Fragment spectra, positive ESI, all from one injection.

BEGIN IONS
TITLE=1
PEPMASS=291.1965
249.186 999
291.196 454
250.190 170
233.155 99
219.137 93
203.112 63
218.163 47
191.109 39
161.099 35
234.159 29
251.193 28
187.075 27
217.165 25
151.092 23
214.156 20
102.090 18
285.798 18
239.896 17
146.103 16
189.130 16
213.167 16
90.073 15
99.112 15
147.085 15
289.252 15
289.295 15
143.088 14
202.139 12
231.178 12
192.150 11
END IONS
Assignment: Composition C18H27O3+; not identified further. A better scan would help confirm this. Confidence 0.98. Observed at 5.6 min.
Ranked candidates for C18H26O3 [M+H]+: Octinoxate, CCCCC(CC)COC(=O)C=Cc1ccc(OC)cc1: 0.23; COc1cc(C)c(OC(C)=O)c2c1C(C)CCC2C(C)C: 0.03; something else: 0.74
Annotated peaks: m/z 219.137 C14H19O2+ loss of C4H8O; m/z 249.186 C16H25O2+ loss of C2H2O; m/z 291.196 precursor

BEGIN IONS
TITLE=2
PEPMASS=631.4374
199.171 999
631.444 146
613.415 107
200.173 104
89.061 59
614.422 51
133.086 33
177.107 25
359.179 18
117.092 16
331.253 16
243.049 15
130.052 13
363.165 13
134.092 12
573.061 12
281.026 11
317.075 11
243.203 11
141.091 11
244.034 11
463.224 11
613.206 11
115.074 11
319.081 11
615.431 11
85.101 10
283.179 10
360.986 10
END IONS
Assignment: Ion formula probably C32H64NaO10+. This ion alone may not settle the call. Observed at 5.6 min.

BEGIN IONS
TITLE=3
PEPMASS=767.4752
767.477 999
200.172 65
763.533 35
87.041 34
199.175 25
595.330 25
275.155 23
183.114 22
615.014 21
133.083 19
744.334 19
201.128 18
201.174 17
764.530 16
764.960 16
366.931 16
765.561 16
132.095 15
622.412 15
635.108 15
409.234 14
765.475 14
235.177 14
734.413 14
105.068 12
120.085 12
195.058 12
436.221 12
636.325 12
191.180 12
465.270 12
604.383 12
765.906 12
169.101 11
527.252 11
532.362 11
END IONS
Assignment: Ion formula probably C36H72NaO15+. A better scan would help confirm this. Observed at 5.6 min.

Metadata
Sample origin: Homo sapiens
Acquired on: maXis
Preparation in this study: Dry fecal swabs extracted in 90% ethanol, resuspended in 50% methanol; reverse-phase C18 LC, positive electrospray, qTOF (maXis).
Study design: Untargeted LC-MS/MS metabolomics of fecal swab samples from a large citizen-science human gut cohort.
Clinical group: unhealthy (not otherwise specified)
Extract: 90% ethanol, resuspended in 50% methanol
Material: feces
Project: AmericanGut3K dataset
